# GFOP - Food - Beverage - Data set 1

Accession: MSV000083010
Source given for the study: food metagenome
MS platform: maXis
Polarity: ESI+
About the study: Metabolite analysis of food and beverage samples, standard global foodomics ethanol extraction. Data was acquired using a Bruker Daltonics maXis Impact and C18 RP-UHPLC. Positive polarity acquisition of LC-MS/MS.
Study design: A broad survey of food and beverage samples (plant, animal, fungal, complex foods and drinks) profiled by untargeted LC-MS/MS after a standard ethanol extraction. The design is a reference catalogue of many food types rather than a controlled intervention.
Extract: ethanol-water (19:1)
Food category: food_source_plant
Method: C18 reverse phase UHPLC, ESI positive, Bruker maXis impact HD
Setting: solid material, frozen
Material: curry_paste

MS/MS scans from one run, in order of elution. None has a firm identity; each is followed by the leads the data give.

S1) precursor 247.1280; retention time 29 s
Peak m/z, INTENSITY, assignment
72.0811, 323, C4H10N+
84.0447, 1000, C4H6NO+
85.0477, 50, 
98.0612, 46, 
102.0564, 75, 
108.0443, 118, C6H6NO+
118.0837, 171, 
126.0565, 47, 
130.0488, 250, C5H8NO3+
137.1088, 84, 
138.0946, 64, 
154.0501, 51, C7H8NO3+
156.1028, 223, 
163.0436, 49, 
172.0729, 77, 
183.1123, 46, C9H15N2O2+
184.0966, 712, C9H14NO3+
185.1001, 95, 
200.0710, 106, 
218.0779, 54, 
230.1004, 63, C10H16NO5+
Best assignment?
[M+H]+ of C10H18N2O5; best candidate, uncertain: gamma-glutamylvaline, CC(C)C(NC(=O)CCC(N)C(=O)O)C(=O)O. Class: Carboxylic acids and derivatives. Confidence 0.55.
Ranked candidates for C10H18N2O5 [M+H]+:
- gamma-glutamylvaline, CC(C)C(NC(=O)CCC(N)C(=O)O)C(=O)O: 55%
- 2-amino-5-[[(1S)-1-carboxybutyl]amino]-5-oxopentanoic acid, CCCC(NC(=O)CCC(N)C(=O)O)C(=O)O: 4%
- H-glu-val-oh, CC(C)C(NC(=O)C(N)CCC(=O)O)C(=O)O: 3%
- other: 38%

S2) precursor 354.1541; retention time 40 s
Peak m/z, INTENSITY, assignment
84.0457, 58, 
130.0489, 97, C5H8NO3+
174.0882, 121, 
175.0959, 33, C8H15O4+
177.0336, 85, 
191.0944, 38, 
192.1005, 646, C11H14NO2+
193.1040, 112, 
205.1077, 76, C9H17O5+
264.1242, 190, 
294.1329, 35, C15H20NO5+
354.1548, 1000, C17H24NO7+ precursor
Which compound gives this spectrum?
Ion C17H24NO7+, likely [M+H]+ of C17H23NO7; structure open. Confidence 0.70.

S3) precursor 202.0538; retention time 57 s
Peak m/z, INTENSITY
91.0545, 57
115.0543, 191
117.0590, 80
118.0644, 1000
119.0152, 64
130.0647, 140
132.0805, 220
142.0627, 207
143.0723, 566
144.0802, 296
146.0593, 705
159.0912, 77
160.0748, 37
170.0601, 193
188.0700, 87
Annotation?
By mass alone: 130.0647 C9H8N+, 91.0545 C7H7+.

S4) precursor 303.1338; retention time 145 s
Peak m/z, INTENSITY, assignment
182.0796, 42, C9H12NO3+
195.0915, 1000, C13H11N2+
196.0947, 177, 
207.0917, 162, C14H11N2+
224.0913, 39, 
225.1037, 45, 
285.1221, 293, C16H17N2O3+
286.1229, 73, 
Which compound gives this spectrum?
[M+H]+ of C16H18N2O4; best candidate, uncertain: Aspergillspin B, OCC(O)C(O)CC(O)c1nccc2c1[nH]c1ccccc12. Class: Harmala alkaloids. Confidence 0.63.
Ranked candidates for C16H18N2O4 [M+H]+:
- Aspergillspin B, OCC(O)C(O)CC(O)c1nccc2c1[nH]c1ccccc12: 63%
- other: 37%

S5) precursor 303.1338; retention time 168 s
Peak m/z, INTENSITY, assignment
149.0116, 21, 
163.0441, 20, 
167.0592, 26, 
182.0836, 23, 
195.0905, 1000, C13H11N2+
196.0929, 148, 
197.0692, 26, 
206.0839, 51, 
207.0895, 91, C14H11N2+
208.0930, 34, 
221.1049, 28, 
225.0993, 44, 
267.1115, 42, C16H15N2O2+
285.1220, 298, C16H17N2O3+
286.1232, 39, 
303.1320, 39, C16H19N2O4+ precursor
Identity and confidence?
[M+H]+ of C16H18N2O4; best candidate, uncertain: Aspergillspin B, OCC(O)C(O)CC(O)c1nccc2c1[nH]c1ccccc12. Class: Harmala alkaloids. Confidence 0.63.
Ranked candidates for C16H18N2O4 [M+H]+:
- Aspergillspin B, OCC(O)C(O)CC(O)c1nccc2c1[nH]c1ccccc12: 63%
- other: 37%

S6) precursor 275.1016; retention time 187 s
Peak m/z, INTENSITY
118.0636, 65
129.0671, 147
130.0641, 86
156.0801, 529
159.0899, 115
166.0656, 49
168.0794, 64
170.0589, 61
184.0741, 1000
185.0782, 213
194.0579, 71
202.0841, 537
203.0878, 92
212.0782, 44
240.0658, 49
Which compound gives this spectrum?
Formula candidates: C14H15N2O4+ 0.78. Top candidate: [M+H]+ of C14H14N2O4. If C14H15N2O4+: main product ions: 240.0658 C14H10NO3+, 202.0841 C12H12NO2+, 194.0579 C13H8NO+, 184.0741 C12H10NO+, 170.0589 C11H8NO+, 168.0794 C12H10N+, 166.0656 C12H8N+, 159.0899 C10H11N2+, 156.0801 C11H10N+, 130.0641 C9H8N+, 118.0636 C8H8N+.

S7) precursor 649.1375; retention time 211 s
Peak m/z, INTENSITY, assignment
145.0478, 23, 
185.0403, 64, C6H10NaO5+
303.0494, 164, C15H11O7+
304.0536, 23, 
324.0233, 37, 
325.0296, 101, C15H10NaO7+
340.9979, 39, C9H9O14+
359.0065, 42, 
377.0188, 70, C9H13O16+
395.0346, 27, 
403.0490, 29, 
465.0986, 24, 
466.1005, 16, 
484.0771, 30, 
487.0846, 796, 
488.0858, 219, 
489.0888, 41, 
503.0482, 87, 
504.0551, 51, 
521.0596, 45, 
622.0304, 30, 
649.1360, 1000, C27H30NaO17+ precursor
Best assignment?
[M+Na]+ of C27H30O17; a weak lead is q-Gal-glu, O=c1c(OC2OC(CO)C(O)C(O)C2O)c(-c2ccc(O)c(O)c2)oc2cc(OC3OC(CO)C(O)C(O)C3O)cc(O)c12 or something close to it. Class: Flavonoids. Confidence 0.52.
Ranked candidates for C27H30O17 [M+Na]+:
- q-Gal-glu, O=c1c(OC2OC(CO)C(O)C(O)C2O)c(-c2ccc(O)c(O)c2)oc2cc(OC3OC(CO)C(O)C(O)C3O)cc(O)c12: 10%
- other: 90%

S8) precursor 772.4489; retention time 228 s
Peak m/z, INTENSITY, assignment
591.3790, 22, 
592.3847, 115, C33H54NO8+
593.3856, 50, 
754.4381, 1000, C39H64NO13+
755.4410, 466, 
756.4459, 126, 
757.4467, 24, 
Annotation?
Ion C39H66NO14+, likely [M+H]+ of C39H65NO14; structure open. Confidence 0.77.

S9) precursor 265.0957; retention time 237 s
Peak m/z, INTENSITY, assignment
167.0604, 107, C11H7N2+ from *c1nccc2c1[nH]c1ccccc12
183.0544, 31, 
185.0695, 98, C11H9N2O+
205.0742, 41, C14H9N2+
206.0832, 1000, C14H10N2+•
207.0892, 219, 
208.0921, 34, 
219.0901, 309, C15H11N2+
220.0961, 41, 
221.1021, 26, 
235.0838, 119, C15H11N2O+
247.0862, 374, C16H11N2O+
248.0914, 94, 
265.0972, 907, C16H13N2O2+ precursor
Best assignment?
[M+H]+ of C16H12N2O2, probably Perlolyrine, OCc1ccc(-c2nccc3c2[nH]c2ccccc23)o1. Confidence 0.74.
Ranked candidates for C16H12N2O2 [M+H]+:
- Perlolyrine, OCc1ccc(-c2nccc3c2[nH]c2ccccc23)o1: 74%
- other: 26%

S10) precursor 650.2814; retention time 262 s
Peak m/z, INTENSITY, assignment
115.0745, 59, C6H11O2+
127.0370, 117, C4H5N3O2+•
145.0471, 116, 
253.1937, 189, C19H25+
271.0569, 62, 
271.2030, 154, 
272.2057, 60, 
279.0360, 56, C10H7N4O6+
333.0585, 97, 
344.0866, 56, C16H14N3O6+
345.0494, 64, 
353.0902, 121, C22H13N2O3+
363.0588, 84, C19H11N2O6+
423.0762, 132, C19H13N5O7+•
525.1150, 89, 
543.1181, 59, 
560.2513, 114, C30H34N5O6+
560.7490, 81, 
569.2580, 136, C29H37N4O8+
585.1342, 576, 
586.1318, 74, 
650.2795, 1000, C33H40N5O9+ precursor
What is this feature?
Ion formula probably C33H40N5O9+. Another ion of the same compound would help confirm this. Confidence 0.63.

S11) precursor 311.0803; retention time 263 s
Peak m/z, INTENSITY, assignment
92.0495, 96, C6H6N+ from *c1ccc(N)cc1
108.0441, 389, C6H6NO+
109.0476, 27, 
127.0491, 47, C5H7N2O2+
141.0519, 55, 
154.0604, 115, C6H8N3O2+ from *Nc1cc(OC)nc(OC)n1
155.0675, 69, 
156.0105, 369, C6H6NO2S+ from *S(=O)(=O)c1ccc(N)cc1
156.0759, 1000, C6H10N3O2+ from *Nc1cc(OC)nc(OC)n1
157.0474, 45, 
157.0786, 66, 
173.0574, 96, 
218.0228, 84, C6H8N3O4S+ from *S(=O)(=O)Nc1cc(OC)nc(OC)n1
230.0792, 55, 
245.1023, 95, C12H13N4O2+
311.0795, 146, C12H15N4O4S+ precursor
Which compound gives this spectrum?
[M+H]+ of C12H14N4O4S, probably Sulfadimethoxine, COc1cc(NS(=O)(=O)c2ccc(N)cc2)nc(OC)n1. Class: Benzene and substituted derivatives. Confidence 0.79.
Ranked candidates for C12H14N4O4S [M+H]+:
- Sulfadimethoxine, COc1cc(NS(=O)(=O)c2ccc(N)cc2)nc(OC)n1: 79%
- sulphamoprine, COc1cc(OC)nc(NS(=O)(=O)c2ccc(N)cc2)n1: 9%
- Sulfadoxine, COc1ncnc(NS(=O)(=O)c2ccc(N)cc2)c1OC: 5%
- other: 7%

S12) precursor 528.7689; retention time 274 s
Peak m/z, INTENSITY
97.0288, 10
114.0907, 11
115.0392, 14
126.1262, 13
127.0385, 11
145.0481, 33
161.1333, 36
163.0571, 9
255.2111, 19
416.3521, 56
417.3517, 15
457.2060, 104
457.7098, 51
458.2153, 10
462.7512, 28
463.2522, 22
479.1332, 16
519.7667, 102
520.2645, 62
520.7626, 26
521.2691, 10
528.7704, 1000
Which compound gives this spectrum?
By mass alone: 126.1262 C8H16N+, 115.0392 C5H7O3+, 97.0288 C5H5O2+.

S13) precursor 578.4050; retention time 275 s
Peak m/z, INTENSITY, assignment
85.0288, 7, C4H5O2+
114.0904, 14, C6H12NO+
126.1282, 10, C8H16N+
145.0506, 10, 
147.1175, 23, 
149.1335, 6, 
159.1163, 7, C12H15+
161.1311, 35, C12H17+
173.1326, 6, C13H17+
255.2099, 139, C19H27+
256.2110, 28, 
273.2201, 30, C19H29O+
435.2726, 36, C25H39O6+
436.2792, 9, 
560.3938, 80, C33H54NO6+
561.3970, 36, 
562.3907, 10, 
578.4047, 1000, C33H56NO7+ precursor
What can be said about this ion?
Likely CC1CCC2(NC1)OC1CC3C4CCC5CC(OC6OC(CO)C(O)C(O)C6O)CCC5(C)C4CCC3(C)C1C2C or a close isomer (C33H55NO7, [M+H]+). Class: Steroids and steroid derivatives. Confidence 0.71.
Ranked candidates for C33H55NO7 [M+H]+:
- CC1CCC2(NC1)OC1CC3C4CCC5CC(OC6OC(CO)C(O)C(O)C6O)CCC5(C)C4CCC3(C)C1C2C: 71%
- other: 29%

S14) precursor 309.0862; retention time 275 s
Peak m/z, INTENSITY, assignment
180.0800, 41, C13H10N+
205.0740, 66, C14H9N2+
206.0826, 151, C14H10N2+•
207.0857, 75, 
217.0769, 29, 
221.0682, 22, 
232.0635, 25, 
234.0767, 36, 
235.0869, 70, C15H11N2O+
263.0803, 1000, C16H11N2O2+
264.0836, 111, 
281.0920, 63, C16H13N2O3+
291.0772, 22, 
What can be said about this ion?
[M+H]+ of C17H12N2O4, probably Flazin, O=C(O)c1cc2c([nH]c3ccccc32)c(-c2ccc(CO)o2)n1. Class: Harmala alkaloids. Confidence 0.81.
Ranked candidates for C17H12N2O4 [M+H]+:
- Flazin, O=C(O)c1cc2c([nH]c3ccccc32)c(-c2ccc(CO)o2)n1: 81%
- other: 19%

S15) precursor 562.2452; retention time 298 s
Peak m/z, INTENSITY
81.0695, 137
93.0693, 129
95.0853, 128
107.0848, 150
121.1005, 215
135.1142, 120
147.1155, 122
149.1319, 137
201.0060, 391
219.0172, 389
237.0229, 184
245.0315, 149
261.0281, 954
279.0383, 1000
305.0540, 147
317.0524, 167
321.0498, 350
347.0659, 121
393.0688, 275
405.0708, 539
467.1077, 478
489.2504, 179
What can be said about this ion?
By mass alone: 149.1319 C11H17+, 121.1005 C9H13+, 107.0848 C8H11+, 95.0853 C7H11+, 93.0693 C7H9+, 81.0695 C6H9+.

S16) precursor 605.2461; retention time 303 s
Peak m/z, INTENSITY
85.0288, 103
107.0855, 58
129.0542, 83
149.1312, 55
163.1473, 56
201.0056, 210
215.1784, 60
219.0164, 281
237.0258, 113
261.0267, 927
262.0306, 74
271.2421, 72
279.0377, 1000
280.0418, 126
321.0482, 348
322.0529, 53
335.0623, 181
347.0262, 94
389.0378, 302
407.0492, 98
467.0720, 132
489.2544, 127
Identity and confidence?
By mass alone: 163.1473 C12H19+, 107.0855 C8H11+, 85.0288 C4H5O2+.

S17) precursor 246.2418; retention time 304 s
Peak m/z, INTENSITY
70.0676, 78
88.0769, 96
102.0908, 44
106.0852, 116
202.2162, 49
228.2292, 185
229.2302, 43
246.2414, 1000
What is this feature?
Ion formula C14H32NO2+; adduct and structure open. A better scan would help confirm this.

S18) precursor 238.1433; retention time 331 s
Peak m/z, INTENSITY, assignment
107.0740, 31, 
109.0634, 86, C7H9O+
119.0849, 101, C9H11+
121.0862, 43, C5H13O3+
135.1021, 40, 
136.1112, 208, C9H14N+
148.0747, 190, C9H10NO+
149.0792, 57, 
150.1267, 57, C10H16N+
162.0912, 40, 
166.0821, 25, 
178.1225, 1000, C11H16NO+
179.1247, 48, 
238.1434, 81, C13H20NO3+ precursor
Identity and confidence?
Ion C13H20NO3+, likely [M+H]+ of C13H19NO3; structure open. Confidence 0.89.

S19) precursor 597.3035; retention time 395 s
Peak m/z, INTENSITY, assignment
81.0693, 32, 
95.0853, 44, C7H11+
98.9843, 29, 
109.0277, 33, 
123.1171, 24, 
149.1317, 25, 
155.0094, 165, C3H8O5P+
173.0193, 84, C3H10O6P+
175.1455, 27, 
245.2220, 24, 
261.0353, 61, C6H14O9P+
263.2336, 74, 
319.2643, 30, 
335.0747, 60, C9H20O11P+
337.2734, 1000, C21H37O3+
338.2769, 336, 
339.2798, 28, 
What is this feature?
Tentatively the lipid LPI 18:2 (C27H49O12P, [M+H]+). Confidence 0.67.

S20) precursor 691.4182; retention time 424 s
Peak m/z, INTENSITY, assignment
123.0421, 78, C5H8NaO2+
235.1724, 53, 
257.1497, 1000, C15H22NaO2+
258.1543, 205, 
275.1605, 85, C15H24NaO3+
357.2028, 978, 
358.2058, 256, 
Identity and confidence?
Ion formula probably C40H60NaO8+. Class: Prenol lipids. Confidence 0.82.

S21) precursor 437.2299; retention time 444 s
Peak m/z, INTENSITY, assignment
337.1752, 1000, C20H26NaO3+
338.1786, 150, 
393.2419, 48, 
394.2464, 41, 
437.2293, 651, C25H34NaO5+ precursor
What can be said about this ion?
Ion formula probably C25H34NaO5+. Confidence 0.66.

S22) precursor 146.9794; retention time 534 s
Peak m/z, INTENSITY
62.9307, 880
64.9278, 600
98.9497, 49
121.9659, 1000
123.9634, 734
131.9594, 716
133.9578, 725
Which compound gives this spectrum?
Likely inorganic or metal-containing ion. Confidence 0.80.
